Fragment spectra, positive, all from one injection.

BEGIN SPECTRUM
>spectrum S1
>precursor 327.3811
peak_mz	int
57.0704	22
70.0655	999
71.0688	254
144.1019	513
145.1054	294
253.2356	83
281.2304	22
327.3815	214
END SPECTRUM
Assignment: The ion is C22H48N+. The selected precursor is its M+1 isotope peak. tR 7.5 min.

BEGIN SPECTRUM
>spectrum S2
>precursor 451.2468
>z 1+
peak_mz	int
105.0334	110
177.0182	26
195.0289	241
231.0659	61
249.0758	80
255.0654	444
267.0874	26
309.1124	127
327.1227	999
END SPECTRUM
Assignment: Ion C28H35O5+, likely [M+H]+ of C28H34O5; structure open. Likely class: Benzene and substituted derivatives. (p = 0.76). tR 7.5 min.
Fragment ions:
- 105.0334: C7H5O+
- 195.0289: C9H7O5+
- 231.0659: C13H11O4+
- 249.0758: C13H13O5+
- 255.0654: C15H11O4+
- 309.1124: C19H17O4+
- 327.1227: C19H19O5+

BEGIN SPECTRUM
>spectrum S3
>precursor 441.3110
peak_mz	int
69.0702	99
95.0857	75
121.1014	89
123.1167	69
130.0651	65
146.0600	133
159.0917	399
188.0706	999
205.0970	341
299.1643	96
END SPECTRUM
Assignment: A weak lead: FA 16:1 amide of tryptophan, C27H40N2O3, [M+H]+. (p = 0.50). tR 7.5 min.
Fragment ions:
- 69.0702: C5H9+
- 95.0857: C7H11+
- 121.1014: C9H13+
- 123.1167: C9H15+
- 130.0651: C9H8N+
- 146.0600: C9H8NO+
- 159.0917: C10H11N2+
- 188.0706: C11H10NO2+
- 205.0970: C11H13N2O2+
- 299.1643: C19H23O3+

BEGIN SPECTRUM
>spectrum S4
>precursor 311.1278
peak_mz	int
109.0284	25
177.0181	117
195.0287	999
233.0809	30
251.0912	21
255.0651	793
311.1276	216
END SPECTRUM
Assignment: Best ion formula, uncertain: C19H19O4+. Possibly formed in the source. tR 7.6 min.

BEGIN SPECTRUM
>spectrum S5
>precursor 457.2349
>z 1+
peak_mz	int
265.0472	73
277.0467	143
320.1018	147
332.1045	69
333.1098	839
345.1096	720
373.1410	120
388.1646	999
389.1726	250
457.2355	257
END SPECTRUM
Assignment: Best ion formula, uncertain: C28H34NaO4+. This ion alone may not settle the call. (p = 0.77). tR 7.6 min.
Fragment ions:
- 265.0472: C14H10NaO4+
- 277.0467: C15H10NaO4+
- 320.1018: C18H17NaO4+•
- 333.1098: C19H18NaO4+
- 345.1096: C20H18NaO4+
- 373.1410: C22H22NaO4+
- 388.1646: C23H25NaO4+•
- 389.1726: C23H26NaO4+
- 457.2355: C28H34NaO4+ precursor

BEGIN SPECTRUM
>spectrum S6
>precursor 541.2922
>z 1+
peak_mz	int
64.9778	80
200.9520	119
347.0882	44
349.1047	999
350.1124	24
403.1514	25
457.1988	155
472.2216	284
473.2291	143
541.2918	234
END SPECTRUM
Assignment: Neutral losses: C5H8 to 473.2291. Tentative formulas, best first: C33H42NaO5+, score 0.10. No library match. tR 7.6 min.

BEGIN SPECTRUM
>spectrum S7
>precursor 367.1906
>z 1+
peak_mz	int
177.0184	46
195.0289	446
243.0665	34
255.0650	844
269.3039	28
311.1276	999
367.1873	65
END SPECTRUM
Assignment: [M+H]+ of C23H26O4; a weak lead is Clusiaphenone B, CC(C)=CCc1c(O)c(CC=C(C)C)c(O)c(C(=O)c2ccccc2)c1O or something close to it. Likely class: Benzene and substituted derivatives. (p = 0.50). tR 7.6 min.
Candidates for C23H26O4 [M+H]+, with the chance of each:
- 0.30 Clusiaphenone B, CC(C)=CCc1c(O)c(CC=C(C)C)c(O)c(C(=O)c2ccccc2)c1O
- 0.70 something else
Fragment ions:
- 177.0184: C9H5O4+
- 255.0650: C15H11O4+
- 311.1276: C19H19O4+
- 367.1873: C23H27O4+ precursor

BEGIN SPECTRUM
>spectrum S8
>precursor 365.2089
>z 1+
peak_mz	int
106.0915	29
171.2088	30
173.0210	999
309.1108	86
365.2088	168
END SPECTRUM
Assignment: Best ion formula, uncertain: C22H30NaO3+. (p = 0.55). tR 7.7 min.
Candidates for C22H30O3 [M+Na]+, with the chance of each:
- 0.13 CC(C)=CCCC(C)=CCCC(C)=CCc1cccc(C(=O)O)c1O
- 0.87 something else
Fragment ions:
- 173.0210: C8H6NaO3+
- 365.2088: C22H30NaO3+ precursor

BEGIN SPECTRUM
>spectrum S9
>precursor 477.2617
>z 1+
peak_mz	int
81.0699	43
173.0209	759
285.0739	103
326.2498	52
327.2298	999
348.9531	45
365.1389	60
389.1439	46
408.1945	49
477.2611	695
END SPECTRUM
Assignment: Best ion formula, uncertain: C28H38NaO5+. This ion alone may not settle the call. (p = 0.66). tR 7.8 min.
Fragment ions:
- 81.0699: C6H9+
- 173.0209: C8H6NaO3+
- 285.0739: C14H14NaO5+
- 327.2298: C20H32NaO2+
- 477.2611: C28H38NaO5+ precursor

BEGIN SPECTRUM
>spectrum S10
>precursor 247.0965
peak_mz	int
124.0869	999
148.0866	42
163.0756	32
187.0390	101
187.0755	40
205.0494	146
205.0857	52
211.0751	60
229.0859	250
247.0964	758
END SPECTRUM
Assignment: Ion C14H15O4+, likely [M+H]+ of C14H14O4; structure open. tR 7.9 min.

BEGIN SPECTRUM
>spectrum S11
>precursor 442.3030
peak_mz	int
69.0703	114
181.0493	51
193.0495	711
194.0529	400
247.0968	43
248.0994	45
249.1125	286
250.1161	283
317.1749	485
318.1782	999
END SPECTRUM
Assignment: Best ion formula, uncertain: C28H41O4+. The selected precursor is its M+1 isotope peak. tR 7.9 min.

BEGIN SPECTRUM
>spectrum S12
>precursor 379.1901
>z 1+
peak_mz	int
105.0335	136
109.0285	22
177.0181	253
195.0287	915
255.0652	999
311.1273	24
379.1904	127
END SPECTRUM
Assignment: Best ion formula, uncertain: C24H27O4+. (p = 0.51). tR 8.0 min.
Fragment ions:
- 105.0335: C7H5O+
- 177.0181: C9H5O4+
- 255.0652: C15H11O4+
- 379.1904: C24H27O4+ precursor

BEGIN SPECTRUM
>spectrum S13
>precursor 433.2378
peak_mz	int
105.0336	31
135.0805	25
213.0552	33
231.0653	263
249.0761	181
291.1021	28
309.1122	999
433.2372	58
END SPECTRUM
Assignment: Ion C28H33O4+, likely [M+H]+ of C28H32O4; structure open. (p = 0.89). tR 8.0 min.
Candidates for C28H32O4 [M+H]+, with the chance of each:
- 0.04 C=C(C)C(CC=C(C)C)Cc1c(O)c2c(c(C(=O)c3ccccc3)c1O)OC(C)(C)C=C2 (in silico)
- 0.04 CC(C)=CCCC(C)=CCc1c(O)c2c(c(C(=O)c3ccccc3)c1O)OC(C)(C)C=C2 (in silico)
- 0.03 CC(C)=CCCC(C)=CCc1c(O)c(C(=O)c2ccccc2)c(O)c2c1OC(C)(C)C=C2 (in silico)
- 0.89 something else
Fragment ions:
- 231.0653: C13H11O4+
- 309.1122: C19H17O4+
- 433.2372: C28H33O4+ precursor

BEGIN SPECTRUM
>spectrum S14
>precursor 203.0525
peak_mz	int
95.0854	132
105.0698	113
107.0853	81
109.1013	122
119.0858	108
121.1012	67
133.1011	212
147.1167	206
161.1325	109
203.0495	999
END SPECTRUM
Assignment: Small ions: 105.0698 C8H9+. Formula: undetermined. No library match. tR 8.1 min.

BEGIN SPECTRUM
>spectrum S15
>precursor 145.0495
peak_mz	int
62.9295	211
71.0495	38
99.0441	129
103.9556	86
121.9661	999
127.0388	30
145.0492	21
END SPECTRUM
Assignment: The ion is C6H9O4+. Some main peaks are unassigned, so the spectrum may be mixed. tR 8.2 min.

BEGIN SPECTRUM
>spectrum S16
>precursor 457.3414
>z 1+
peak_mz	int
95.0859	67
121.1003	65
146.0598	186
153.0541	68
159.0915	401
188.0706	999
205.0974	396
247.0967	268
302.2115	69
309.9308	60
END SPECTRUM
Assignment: [M+H]+ of C28H44N2O3; a weak lead is 2-(heptadecanoylamino)-3-(1H-indol-3-yl)propanoic acid, CCCCCCCCCCCCCCCCC(=O)NC(Cc1c[nH]c2ccccc12)C(=O)O or something close to it. This structure is predicted, not taken from a compound database. Likely class: Carboxylic acids and derivatives. (p = 0.78). tR 8.2 min.
Candidates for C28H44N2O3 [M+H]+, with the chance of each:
- 0.78 2-(heptadecanoylamino)-3-(1H-indol-3-yl)propanoic acid, CCCCCCCCCCCCCCCCC(=O)NC(Cc1c[nH]c2ccccc12)C(=O)O (in silico)
- 0.22 something else
Fragment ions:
- 95.0859: C7H11+
- 121.1003: C9H13+
- 146.0598: C9H8NO+
- 153.0541: C8H9O3+
- 159.0915: C10H11N2+
- 188.0706: C11H10NO2+
- 205.0974: C11H13N2O2+
- 302.2115: C19H28NO2+

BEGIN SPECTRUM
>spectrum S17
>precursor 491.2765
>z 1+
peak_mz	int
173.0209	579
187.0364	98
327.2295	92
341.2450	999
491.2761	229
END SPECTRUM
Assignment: Best ion formula, uncertain: C29H40NaO5+. This ion alone may not settle the call. (p = 0.84). tR 8.3 min.
Fragment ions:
- 173.0209: C8H6NaO3+
- 187.0364: C9H8NaO3+
- 327.2295: C20H32NaO2+
- 341.2450: C21H34NaO2+
- 491.2761: C29H40NaO5+ precursor

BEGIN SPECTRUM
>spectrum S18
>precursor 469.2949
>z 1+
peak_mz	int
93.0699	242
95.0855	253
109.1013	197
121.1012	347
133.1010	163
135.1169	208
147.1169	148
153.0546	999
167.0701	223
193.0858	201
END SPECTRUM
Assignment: Best ion formula, uncertain: C29H41O5+. (p = 0.86). tR 8.3 min.
Fragment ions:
- 93.0699: C7H9+
- 95.0855: C7H11+
- 109.1013: C8H13+
- 121.1012: C9H13+
- 133.1010: C10H13+
- 135.1169: C10H15+
- 147.1169: C11H15+
- 153.0546: C8H9O3+
- 167.0701: C9H11O3+
- 193.0858: C11H13O3+

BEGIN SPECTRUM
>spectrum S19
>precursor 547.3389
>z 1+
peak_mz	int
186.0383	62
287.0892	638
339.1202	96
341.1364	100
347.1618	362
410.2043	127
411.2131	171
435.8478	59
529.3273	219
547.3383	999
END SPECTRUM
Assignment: Ion C28H52O8P+, likely [M+H]+ of C28H51O8P; structure open. This scan alone may not settle the call. (p = 0.79). tR 8.3 min.
Fragment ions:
- 287.0892: C9H20O8P+
- 339.1202: C13H24O8P+
- 341.1364: C13H26O8P+
- 347.1618: C16H28O6P+
- 411.2131: C18H36O8P+
- 529.3273: C28H50O7P+
- 547.3383: C28H52O8P+ precursor

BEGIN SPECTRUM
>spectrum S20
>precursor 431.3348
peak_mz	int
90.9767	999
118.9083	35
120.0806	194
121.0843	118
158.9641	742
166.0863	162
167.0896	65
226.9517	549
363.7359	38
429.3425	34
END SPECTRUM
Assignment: Small ions: 166.0863 C9H12NO2+, 120.0806 C8H10N+. Commonly read as 120.0806 (phenylalanine immonium), though other structures fit. Formula: undetermined. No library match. tR 8.3 min.

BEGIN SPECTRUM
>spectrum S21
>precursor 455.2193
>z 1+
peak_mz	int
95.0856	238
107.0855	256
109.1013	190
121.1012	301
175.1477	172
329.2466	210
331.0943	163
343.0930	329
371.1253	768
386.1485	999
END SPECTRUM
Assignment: Ion C28H32NaO4+, likely [M+Na]+ of C28H32O4; structure open. This scan alone may not settle the call. (p = 0.87). tR 8.4 min.
Candidates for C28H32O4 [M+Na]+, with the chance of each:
- 0.38 CC(C)=CCC1(CC=C(C)C)C(O)=C(C(=O)c2ccccc2)C(=O)C2=C1OC(C)(C)C=C2
- 0.03 CC(C)=CCOc1cccc2c(=O)c3c(OCC=C(C)C)c(CC=C(C)C)ccc3oc12
- 0.59 something else
Fragment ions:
- 95.0856: C7H11+
- 107.0855: C8H11+
- 109.1013: C8H13+
- 121.1012: C9H13+
- 175.1477: C13H19+
- 331.0943: C19H16NaO4+
- 343.0930: C20H16NaO4+
- 371.1253: C22H20NaO4+
- 386.1485: C23H23NaO4+•

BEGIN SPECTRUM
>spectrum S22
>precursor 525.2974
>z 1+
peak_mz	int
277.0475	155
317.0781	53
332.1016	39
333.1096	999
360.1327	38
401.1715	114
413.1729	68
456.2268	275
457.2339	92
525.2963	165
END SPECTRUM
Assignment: Ion C33H42NaO4+, likely [M+Na]+ of C33H42O4; structure open. (p = 0.85). tR 8.4 min.
Fragment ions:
- 277.0475: C15H10NaO4+
- 317.0781: C18H14NaO4+
- 333.1096: C19H18NaO4+
- 401.1715: C24H26NaO4+
- 413.1729: C25H26NaO4+
- 456.2268: C28H33NaO4+•
- 457.2339: C28H34NaO4+
- 525.2963: C33H42NaO4+ precursor

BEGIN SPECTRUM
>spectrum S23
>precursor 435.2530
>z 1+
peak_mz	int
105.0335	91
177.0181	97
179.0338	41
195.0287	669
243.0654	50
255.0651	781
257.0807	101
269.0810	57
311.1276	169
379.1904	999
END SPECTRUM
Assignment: Best ion formula, uncertain: C28H35O4+. (p = 0.80). tR 8.4 min.
Fragment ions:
- 105.0335: C7H5O+
- 177.0181: C9H5O4+
- 179.0338: C9H7O4+
- 243.0654: C14H11O4+
- 255.0651: C15H11O4+
- 257.0807: C15H13O4+
- 269.0810: C16H13O4+
- 311.1276: C19H19O4+
- 379.1904: C24H27O4+

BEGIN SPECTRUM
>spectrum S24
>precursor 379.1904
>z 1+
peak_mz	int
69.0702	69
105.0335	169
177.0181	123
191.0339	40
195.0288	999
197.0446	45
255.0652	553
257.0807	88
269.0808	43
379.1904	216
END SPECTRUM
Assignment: Best ion formula, uncertain: C24H27O4+. tR 8.4 min.

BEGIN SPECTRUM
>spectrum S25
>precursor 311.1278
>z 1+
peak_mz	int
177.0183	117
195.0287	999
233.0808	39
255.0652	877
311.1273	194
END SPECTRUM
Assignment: The ion is C19H19O4+. Possibly formed in the source. tR 8.4 min.

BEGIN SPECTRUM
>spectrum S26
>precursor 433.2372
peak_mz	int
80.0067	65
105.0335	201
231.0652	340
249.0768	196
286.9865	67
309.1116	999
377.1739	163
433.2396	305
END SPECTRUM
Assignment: Ion C28H33O4+, likely [M+H]+ of C28H32O4; structure open. (p = 0.88). tR 8.4 min.
Candidates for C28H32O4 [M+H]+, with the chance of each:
- 0.04 C=C(C)C(CC=C(C)C)Cc1c(O)c2c(c(C(=O)c3ccccc3)c1O)OC(C)(C)C=C2 (in silico)
- 0.04 CC(C)=CCCC(C)=CCc1c(O)c2c(c(C(=O)c3ccccc3)c1O)OC(C)(C)C=C2 (in silico)
- 0.03 CC(C)=CCCC(C)=CCc1c(O)c(C(=O)c2ccccc2)c(O)c2c1OC(C)(C)C=C2 (in silico)
- 0.89 something else
Fragment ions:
- 105.0335: C7H5O+
- 231.0652: C13H11O4+
- 309.1116: C19H17O4+
- 377.1739: C24H25O4+
- 433.2396: C28H33O4+ precursor

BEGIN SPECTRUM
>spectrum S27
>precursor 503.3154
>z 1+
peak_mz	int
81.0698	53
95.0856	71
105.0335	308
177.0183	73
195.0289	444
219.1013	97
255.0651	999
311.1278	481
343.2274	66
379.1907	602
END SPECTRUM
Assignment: Best ion formula, uncertain: C33H43O4+. (p = 0.83). tR 8.5 min.
Fragment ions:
- 81.0698: C6H9+
- 95.0856: C7H11+
- 105.0335: C7H5O+
- 177.0183: C9H5O4+
- 219.1013: C13H15O3+
- 255.0651: C15H11O4+
- 311.1278: C19H19O4+
- 343.2274: C22H31O3+
- 379.1907: C24H27O4+

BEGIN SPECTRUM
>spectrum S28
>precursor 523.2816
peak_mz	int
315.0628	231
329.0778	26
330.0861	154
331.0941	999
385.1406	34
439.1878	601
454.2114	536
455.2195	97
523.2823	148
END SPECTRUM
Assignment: Ion C33H40NaO4+, likely [M+Na]+ of C33H40O4; structure open. (p = 0.73). tR 8.5 min.
Candidates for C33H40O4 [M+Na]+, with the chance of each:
- 0.09 CC(C)=CCC1CC2(CC=C(C)C)C(=O)C3=C(OC(C)(C)C=C3)C(C(=O)c3ccccc3)(C2=O)C1(C)C
- 0.07 CC(C)=CCCC(C)=CCC1(CC=C(C)C)C(O)=C(C(=O)c2ccccc2)C(=O)C2=C1OC(C)(C)C=C2 (in silico)
- 0.04 C=C(C)C1CC23CC(CC=C(C)C)C(C)(C)C(CC=C(C)C)(C(=O)C(C(=O)c4ccccc4)=C2O1)C3=O
- 0.03 CC(C)=CCC1CC2(CC=C(C)C)C(=O)c3c(oc4ccccc4c3=O)C(CC=C(C)C)(C2=O)C1(C)C (in silico)
- 0.77 something else
Fragment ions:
- 315.0628: C18H12NaO4+
- 330.0861: C19H15NaO4+•
- 331.0941: C19H16NaO4+
- 439.1878: C27H28NaO4+
- 454.2114: C28H31NaO4+•
- 455.2195: C28H32NaO4+
- 523.2823: C33H40NaO4+ precursor

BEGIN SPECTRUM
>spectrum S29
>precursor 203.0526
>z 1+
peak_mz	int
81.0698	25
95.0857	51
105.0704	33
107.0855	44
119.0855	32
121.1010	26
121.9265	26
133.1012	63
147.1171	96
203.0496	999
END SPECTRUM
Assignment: Small ions: 105.0704 C8H9+. Formula: undetermined. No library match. tR 8.5 min.

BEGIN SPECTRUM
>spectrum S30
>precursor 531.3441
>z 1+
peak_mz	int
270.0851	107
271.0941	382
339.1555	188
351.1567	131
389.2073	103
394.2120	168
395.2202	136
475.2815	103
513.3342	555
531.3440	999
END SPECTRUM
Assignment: Neutral losses: H2O to 513.3342, C4H8 to 475.2815. Formula: undetermined. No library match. tR 8.7 min.

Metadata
Source given for the study: environmental samples
Mass spectrometer: Q Exactive
Method: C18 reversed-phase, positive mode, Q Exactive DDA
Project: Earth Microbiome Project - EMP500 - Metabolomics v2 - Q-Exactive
